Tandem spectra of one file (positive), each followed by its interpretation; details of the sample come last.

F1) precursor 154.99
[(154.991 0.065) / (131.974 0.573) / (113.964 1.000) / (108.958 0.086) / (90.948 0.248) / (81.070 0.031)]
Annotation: Probably not a sample metabolite as such: iron adduct ion, FeC4H7N2O+. Eluted at 9.6 min.

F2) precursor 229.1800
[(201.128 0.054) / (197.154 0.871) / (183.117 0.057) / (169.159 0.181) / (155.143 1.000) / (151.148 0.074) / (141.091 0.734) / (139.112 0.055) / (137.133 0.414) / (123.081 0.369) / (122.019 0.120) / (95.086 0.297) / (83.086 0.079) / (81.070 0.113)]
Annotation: By mass alone: 169.159 C11H21O+, 155.143 C10H19O+, 151.148 C11H19+, 141.091 C8H13O2+, 139.112 C9H15O+, 137.133 C10H17+, 95.086 C7H11+, 83.086 C6H11+, 81.070 C6H9+. Eluted at 9.6 min.

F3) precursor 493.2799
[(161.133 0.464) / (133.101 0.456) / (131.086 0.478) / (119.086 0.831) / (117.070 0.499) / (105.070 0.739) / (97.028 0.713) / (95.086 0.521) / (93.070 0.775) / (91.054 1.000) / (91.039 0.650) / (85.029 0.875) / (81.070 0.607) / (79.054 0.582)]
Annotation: By mass alone: 161.133 C12H17+, 133.101 C10H13+, 131.086 C10H11+, 119.086 C9H11+, 117.070 C9H9+, 105.070 C8H9+, 97.028 C5H5O2+, 95.086 C7H11+, 93.070 C7H9+, 91.054 C7H7+, 91.039 C3H7O3+, 85.029 C4H5O2+, 81.070 C6H9+, 79.054 C6H7+. Commonly read as 91.054 (benzyl or tropylium), though other structures fit. Eluted at 9.7 min.

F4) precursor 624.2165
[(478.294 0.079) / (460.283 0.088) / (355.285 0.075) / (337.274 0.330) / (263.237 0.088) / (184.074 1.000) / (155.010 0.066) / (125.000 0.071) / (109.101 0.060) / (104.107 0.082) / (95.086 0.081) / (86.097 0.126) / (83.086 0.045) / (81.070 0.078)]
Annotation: By mass alone: 109.101 C8H13+, 104.107 C5H14NO+, 95.086 C7H11+, 86.097 C5H12N+, 81.070 C6H9+. Eluted at 9.7 min.

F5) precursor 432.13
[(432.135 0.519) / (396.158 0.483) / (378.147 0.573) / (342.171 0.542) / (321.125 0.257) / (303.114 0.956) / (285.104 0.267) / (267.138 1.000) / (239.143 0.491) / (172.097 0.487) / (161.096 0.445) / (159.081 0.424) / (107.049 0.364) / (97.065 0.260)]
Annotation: By mass alone: 172.097 C8H14NO3+, 107.049 C7H7O+, 97.065 C6H9O+. Eluted at 9.7 min.

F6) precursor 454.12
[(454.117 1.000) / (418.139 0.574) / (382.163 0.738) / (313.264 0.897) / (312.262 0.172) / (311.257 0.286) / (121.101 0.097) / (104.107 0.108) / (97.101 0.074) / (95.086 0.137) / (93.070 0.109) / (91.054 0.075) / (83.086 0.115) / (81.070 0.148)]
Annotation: By mass alone: 121.101 C9H13+, 104.107 C5H14NO+, 97.101 C7H13+, 95.086 C7H11+, 93.070 C7H9+, 91.054 C7H7+, 83.086 C6H11+, 81.070 C6H9+. Eluted at 9.7 min.

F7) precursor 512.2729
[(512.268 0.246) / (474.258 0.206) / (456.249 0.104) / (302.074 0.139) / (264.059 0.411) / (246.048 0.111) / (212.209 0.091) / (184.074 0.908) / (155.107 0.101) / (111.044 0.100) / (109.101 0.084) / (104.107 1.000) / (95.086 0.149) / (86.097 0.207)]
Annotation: By mass alone: 155.107 C9H15O2+, 111.044 C6H7O2+, 109.101 C8H13+, 104.107 C5H14NO+, 95.086 C7H11+, 86.097 C5H12N+. Commonly read as 104.107 (choline), though other structures fit. Eluted at 9.7 min.

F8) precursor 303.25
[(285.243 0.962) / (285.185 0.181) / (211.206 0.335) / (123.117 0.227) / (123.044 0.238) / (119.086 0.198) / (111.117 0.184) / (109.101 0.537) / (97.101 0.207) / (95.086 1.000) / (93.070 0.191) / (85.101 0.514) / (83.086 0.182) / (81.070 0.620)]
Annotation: By mass alone: 97.101 C7H13+, 95.086 C7H11+, 93.070 C7H9+, 85.101 C6H13+, 83.086 C6H11+, 81.070 C6H9+. Eluted at 9.7 min.

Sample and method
Source given for the study: Pseudonitzschia
Acquired on: Q-Exactive
Study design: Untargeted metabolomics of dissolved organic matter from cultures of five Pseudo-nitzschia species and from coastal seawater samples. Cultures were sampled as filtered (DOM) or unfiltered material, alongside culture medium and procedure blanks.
Sample: material: coastal seawater dissolved organic matter; extract: unfiltered; setting: coastal seawater site
Data set: Pseudonitzschia Metabolomes
Repository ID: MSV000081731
